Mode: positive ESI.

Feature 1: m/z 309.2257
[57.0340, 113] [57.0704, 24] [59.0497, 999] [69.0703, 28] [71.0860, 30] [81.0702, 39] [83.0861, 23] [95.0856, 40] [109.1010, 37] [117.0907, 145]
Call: Ion C15H33O6+, likely [M+H]+ of C15H32O6; structure open. RT 1613 s.
Peak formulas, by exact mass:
m/z 117.0907 C6H13O2+ loss of C9H20O4
m/z 59.0497 C3H7O+
m/z 57.0340 C3H5O+
Ranked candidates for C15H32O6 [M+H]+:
PPG (5), CC(O)COC(C)COC(C)COC(C)COC(C)CO, p=30%
CC(O)COCC(C)OC(C)COCC(C)OC(C)CO, p=5%
CC(O)COC(C)COCC(C)OCC(C)OCC(C)O, p=3%
not listed, p=62%

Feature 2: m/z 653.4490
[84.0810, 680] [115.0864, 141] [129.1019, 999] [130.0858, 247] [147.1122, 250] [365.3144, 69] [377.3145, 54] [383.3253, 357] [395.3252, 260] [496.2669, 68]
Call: Small ions: 147.1122 C6H15N2O2+, 130.0858 C6H12NO2+, 129.1019 C6H13N2O+, 115.0864 C5H11N2O+, 84.0810 C5H10N+. Commonly read as 84.0810 (lysine or pipecolate immonium), though other structures fit. Formula candidates: C39H61N2O6+ 0.45. RT 1590 s.

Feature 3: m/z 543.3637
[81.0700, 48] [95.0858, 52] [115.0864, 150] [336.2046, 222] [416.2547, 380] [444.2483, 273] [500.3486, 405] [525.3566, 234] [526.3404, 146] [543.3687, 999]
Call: Small ions: 115.0864 C5H11N2O+, 95.0858 C7H11+, 81.0700 C6H9+. Formula candidates: C32H48N4NaO2+ 0.10. RT 1619 s.

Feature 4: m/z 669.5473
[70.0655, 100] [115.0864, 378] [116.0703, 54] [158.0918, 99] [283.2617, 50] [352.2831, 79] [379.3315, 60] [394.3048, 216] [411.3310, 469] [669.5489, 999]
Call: Small ions: 158.0918 C6H12N3O2+, 116.0703 C5H10NO2+, 115.0864 C5H11N2O+, 70.0655 C4H8N+. Commonly read as 70.0655 (proline immonium), though other structures fit. RT 1603 s.

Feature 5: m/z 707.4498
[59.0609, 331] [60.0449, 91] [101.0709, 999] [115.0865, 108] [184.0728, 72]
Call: Small ions: 115.0865 C5H11N2O+, 101.0709 C4H9N2O+. RT 1608 s.

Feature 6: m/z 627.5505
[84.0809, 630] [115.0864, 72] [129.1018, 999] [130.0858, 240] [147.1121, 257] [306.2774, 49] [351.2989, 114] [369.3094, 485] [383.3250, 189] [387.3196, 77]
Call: Small ions: 147.1121 C6H15N2O2+, 130.0858 C6H12NO2+, 129.1018 C6H13N2O+, 115.0864 C5H11N2O+, 84.0809 C5H10N+. Commonly read as 84.0809 (lysine or pipecolate immonium), though other structures fit. RT 1574 s.

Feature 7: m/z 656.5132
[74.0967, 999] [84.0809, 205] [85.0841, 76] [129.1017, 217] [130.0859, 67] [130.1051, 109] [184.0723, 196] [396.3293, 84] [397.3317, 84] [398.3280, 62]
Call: Small ions: 130.0859 C6H12NO2+, 129.1017 C6H13N2O+, 84.0809 C5H10N+, 74.0967 C4H12N+. Commonly read as 84.0809 (lysine or pipecolate immonium), though other structures fit. RT 1573 s.

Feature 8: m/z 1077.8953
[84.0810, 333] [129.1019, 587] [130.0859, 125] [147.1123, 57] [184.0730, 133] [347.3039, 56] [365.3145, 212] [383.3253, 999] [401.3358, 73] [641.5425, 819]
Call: Small ions: 147.1123 C6H15N2O2+, 130.0859 C6H12NO2+, 129.1019 C6H13N2O+, 84.0810 C5H10N+. Commonly read as 84.0810 (lysine or pipecolate immonium), though other structures fit. RT 1601 s.

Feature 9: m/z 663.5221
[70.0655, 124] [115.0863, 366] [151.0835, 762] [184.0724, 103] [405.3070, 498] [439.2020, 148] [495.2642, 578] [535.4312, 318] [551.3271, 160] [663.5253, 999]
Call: Ion formula probably C37H72N2NaO6+. Another ion of the same compound would help confirm this. RT 1609 s.
Peak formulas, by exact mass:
m/z 663.5253 C37H72N2NaO6+ precursor
m/z 535.4312 C31H60NaO5+ loss of C6H12N2O
m/z 405.3070 C22H42N2NaO3+
m/z 151.0835 C6H12N2NaO+
m/z 115.0863 C5H11N2O+
m/z 70.0655 C4H8N+

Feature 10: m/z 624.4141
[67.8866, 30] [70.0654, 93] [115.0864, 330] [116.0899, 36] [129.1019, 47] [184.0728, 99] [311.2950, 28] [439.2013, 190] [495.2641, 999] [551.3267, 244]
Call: Small ions: 115.0864 C5H11N2O+, 70.0654 C4H8N+. RT 1597 s.

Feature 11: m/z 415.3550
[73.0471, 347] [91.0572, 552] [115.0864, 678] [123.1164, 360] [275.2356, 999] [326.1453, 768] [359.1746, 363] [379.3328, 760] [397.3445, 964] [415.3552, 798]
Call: Small ions: 123.1164 C9H15+, 115.0864 C5H11N2O+. RT 1618 s.

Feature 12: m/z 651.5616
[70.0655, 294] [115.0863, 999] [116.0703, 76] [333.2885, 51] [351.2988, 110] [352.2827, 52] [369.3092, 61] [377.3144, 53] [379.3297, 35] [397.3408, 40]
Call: Tentatively CCCCCCCCC=CCCCCCCCCCCCC(=O)OC(CCCCC)CCCCCC(=O)NC(CCCN)C(=O)O or a related isomer (C39H74N2O5, [M+H]+). Class: Carboxylic acids and derivatives. RT 1587 s.
Peak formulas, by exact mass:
m/z 397.3408 C23H45N2O3+
m/z 377.3144 C23H41N2O2+
m/z 369.3092 C21H41N2O3+
m/z 351.2988 C21H39N2O2+
m/z 333.2885 C21H37N2O+
m/z 116.0703 C5H10NO2+
m/z 115.0863 C5H11N2O+
m/z 70.0655 C4H8N+

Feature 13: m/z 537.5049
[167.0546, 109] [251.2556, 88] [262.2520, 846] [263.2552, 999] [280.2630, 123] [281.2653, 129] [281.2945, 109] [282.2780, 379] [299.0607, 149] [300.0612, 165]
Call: Ion formula C34H66NO3+; adduct and structure open. What was isolated is the M+1 isotope of that ion. RT 1576 s.

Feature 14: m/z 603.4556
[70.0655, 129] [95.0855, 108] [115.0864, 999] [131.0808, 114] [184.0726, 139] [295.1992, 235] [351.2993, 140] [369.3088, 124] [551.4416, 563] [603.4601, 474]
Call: Small ions: 131.0808 C5H11N2O2+, 115.0864 C5H11N2O+, 95.0855 C7H11+. RT 1611 s.

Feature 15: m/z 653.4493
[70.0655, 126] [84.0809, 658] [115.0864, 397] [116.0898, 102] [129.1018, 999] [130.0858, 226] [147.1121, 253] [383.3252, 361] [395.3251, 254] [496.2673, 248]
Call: Small ions: 147.1121 C6H15N2O2+, 130.0858 C6H12NO2+, 129.1018 C6H13N2O+, 115.0864 C5H11N2O+, 84.0809 C5H10N+, 70.0655 C4H8N+. Commonly read as 84.0809 (lysine or pipecolate immonium), though other structures fit. Formula candidates: C39H61N2O6+ 0.45. RT 1611 s.

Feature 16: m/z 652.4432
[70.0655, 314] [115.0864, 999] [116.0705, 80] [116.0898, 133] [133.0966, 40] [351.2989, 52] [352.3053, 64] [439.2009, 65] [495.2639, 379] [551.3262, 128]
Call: Small ions: 116.0705 C5H10NO2+, 115.0864 C5H11N2O+, 70.0655 C4H8N+. Commonly read as 70.0655 (proline immonium), though other structures fit. RT 1599 s.

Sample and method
Organism: Polaribacter porphyrae
Acquired on: Q Exactive Plus
Preparation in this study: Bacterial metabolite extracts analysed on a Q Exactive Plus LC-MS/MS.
This injection: setting: Wadden Sea isolate; material: bacterial metabolite extract
Title: microbeMASST submission MPI Bremen
MassIVE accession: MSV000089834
